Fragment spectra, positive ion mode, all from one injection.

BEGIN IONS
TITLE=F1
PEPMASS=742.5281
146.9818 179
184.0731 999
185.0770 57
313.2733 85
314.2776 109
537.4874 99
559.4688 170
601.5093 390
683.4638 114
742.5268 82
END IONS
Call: Ion formula probably C41H75NO8P+. What was isolated is the M+2 isotope of that ion. Confidence 0.53. It comes off at 53.4 min.

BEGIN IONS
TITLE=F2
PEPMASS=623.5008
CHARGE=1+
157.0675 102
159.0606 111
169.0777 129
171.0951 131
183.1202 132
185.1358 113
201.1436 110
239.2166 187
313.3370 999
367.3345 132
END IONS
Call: Ion formula C41H67O4+; adduct and structure open. This scan alone may not settle the call. Some main peaks are unassigned, so the spectrum may be mixed. It comes off at 52.7 min.

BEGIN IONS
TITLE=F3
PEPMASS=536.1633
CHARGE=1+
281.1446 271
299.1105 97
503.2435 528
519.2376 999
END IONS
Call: Likely siloxane background ion. This scan alone may not settle the call. Confidence 0.93. It comes off at 55.3 min.

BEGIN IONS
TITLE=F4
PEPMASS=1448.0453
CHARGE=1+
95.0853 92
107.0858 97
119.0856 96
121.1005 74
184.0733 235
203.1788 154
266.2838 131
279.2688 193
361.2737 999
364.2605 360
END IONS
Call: Likely the lipid PE O-36:5 (C41H74NO7P, [2M+H]+). Another ion of the same compound would help confirm this. Confidence 0.89. It comes off at 55.4 min.
Peaks:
- 95.0853 C7H11+
- 107.0858 C8H11+
- 119.0856 C9H11+
- 121.1005 C9H13+
- 184.0733 C5H15NO4P+
- 203.1788 C15H23+
- 266.2838 C18H36N+
- 279.2688 C19H35O+
- 361.2737 C23H37O3+
- 364.2605 C18H39NO4P+

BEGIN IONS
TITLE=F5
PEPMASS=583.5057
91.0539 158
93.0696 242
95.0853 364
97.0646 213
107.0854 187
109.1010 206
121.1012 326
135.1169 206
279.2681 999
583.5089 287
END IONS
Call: Ion formula probably C39H67O3+. Confidence 0.51. It comes off at 55.4 min.
Peaks:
- 91.0539 C7H7+
- 93.0696 C7H9+
- 95.0853 C7H11+
- 97.0646 C6H9O+
- 107.0854 C8H11+
- 109.1010 C8H13+
- 121.1012 C9H13+
- 135.1169 C10H15+
- 279.2681 C19H35O+
- 583.5089 C39H67O3+ (precursor)

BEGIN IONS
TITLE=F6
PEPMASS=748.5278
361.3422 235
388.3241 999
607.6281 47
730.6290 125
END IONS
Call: Ion formula C43H75NO7P+; adduct and structure open. Likely class: Glycerophospholipids. This scan alone may not settle the call. Confidence 0.98. It comes off at 53.2 min.

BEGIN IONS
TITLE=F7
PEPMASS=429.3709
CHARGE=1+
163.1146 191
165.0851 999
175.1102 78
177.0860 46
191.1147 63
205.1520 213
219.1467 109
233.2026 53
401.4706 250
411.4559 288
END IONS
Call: Ion formula C29H49O2+; adduct and structure open. This scan alone may not settle the call. Some main peaks are unassigned, so the spectrum may be mixed. It comes off at 53.7 min.

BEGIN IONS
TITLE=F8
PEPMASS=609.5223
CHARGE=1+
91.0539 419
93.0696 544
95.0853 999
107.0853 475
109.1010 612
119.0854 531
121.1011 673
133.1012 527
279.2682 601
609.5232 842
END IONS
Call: Candidate ion formulas, none certain: C41H69O3+ (score 0.86, explains 100%); C36H69N2O5+ (score 0.11, explains 100%). Top candidate: [M+H]+ of C41H68O3. Under C41H69O3+: main product ions: 279.2682 C19H35O+, 133.1012 C10H13+, 121.1011 C9H13+, 119.0854 C9H11+, 109.1010 C8H13+, 107.0853 C8H11+, 95.0853 C7H11+, 93.0696 C7H9+, 91.0539 C7H7+. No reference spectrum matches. It comes off at 55.8 min.

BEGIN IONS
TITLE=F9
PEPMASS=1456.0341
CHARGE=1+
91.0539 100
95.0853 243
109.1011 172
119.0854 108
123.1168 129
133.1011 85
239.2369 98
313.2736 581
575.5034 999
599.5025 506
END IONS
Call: Low-mass fragments fit 133.1011 C10H13+, 123.1168 C9H15+, 119.0854 C9H11+, 109.1011 C8H13+, 95.0853 C7H11+, 91.0539 C7H7+. Formula: undetermined. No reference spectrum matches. It comes off at 53.8 min.

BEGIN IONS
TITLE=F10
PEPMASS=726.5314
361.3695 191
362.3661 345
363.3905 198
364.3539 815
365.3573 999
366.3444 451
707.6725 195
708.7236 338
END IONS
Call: Ion formula probably C41H75NO7P+. What was isolated is the M+2 isotope of that ion. It comes off at 55.3 min.

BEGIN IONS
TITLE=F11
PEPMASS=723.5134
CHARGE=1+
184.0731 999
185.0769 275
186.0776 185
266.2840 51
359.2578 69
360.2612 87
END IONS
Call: Ion formula C41H73NO7P+; adduct and structure open. Likely class: Glycerophospholipids. What was isolated is the M+1 isotope of that ion. Confidence 0.96. It comes off at 53.3 min.

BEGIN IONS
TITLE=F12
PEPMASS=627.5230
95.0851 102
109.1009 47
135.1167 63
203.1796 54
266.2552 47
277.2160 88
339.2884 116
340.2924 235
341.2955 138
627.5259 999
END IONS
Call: Low-mass fragments fit 135.1167 C10H15+, 109.1009 C8H13+, 95.0851 C7H11+. Formula: undetermined. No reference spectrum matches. It comes off at 54.1 min.

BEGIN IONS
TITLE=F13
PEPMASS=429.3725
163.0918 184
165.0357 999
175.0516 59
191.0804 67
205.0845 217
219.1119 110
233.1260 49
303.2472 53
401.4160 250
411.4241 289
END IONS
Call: Ion formula C29H49O2+; adduct and structure open. This scan alone may not settle the call. Some main peaks are unassigned, so the spectrum may be mixed. It comes off at 56.1 min.

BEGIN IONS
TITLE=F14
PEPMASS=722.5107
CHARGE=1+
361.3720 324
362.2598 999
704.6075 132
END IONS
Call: Ion formula C41H73NO7P+; adduct and structure open. Likely class: Glycerophospholipids. This scan alone may not settle the call. Confidence 0.98. It comes off at 52.3 min.

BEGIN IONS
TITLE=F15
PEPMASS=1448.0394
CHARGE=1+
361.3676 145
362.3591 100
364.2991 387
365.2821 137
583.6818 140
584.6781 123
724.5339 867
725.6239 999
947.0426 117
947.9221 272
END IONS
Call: Ion formula probably C82H149N2O14P2+. Another ion of the same compound would help confirm this. Some main peaks are unassigned, so the spectrum may be mixed. It comes off at 55.4 min.

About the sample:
Species: Papio anubis
Instrument: LTQ Orbitrap Velos (Thermo Scientific)
Study design: Study of how moderate maternal nutrient restriction causing intrauterine growth restriction affects fetal baboon cardiac tissue. Lipidomics of fetal heart tissue was done, with fetuses from control-fed or 70% diet-restricted mothers.
This injection: material: fetal cardiac tissue
Dataset: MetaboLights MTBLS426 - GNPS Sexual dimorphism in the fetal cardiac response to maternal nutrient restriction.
Keywords: Papio anubis
Accession: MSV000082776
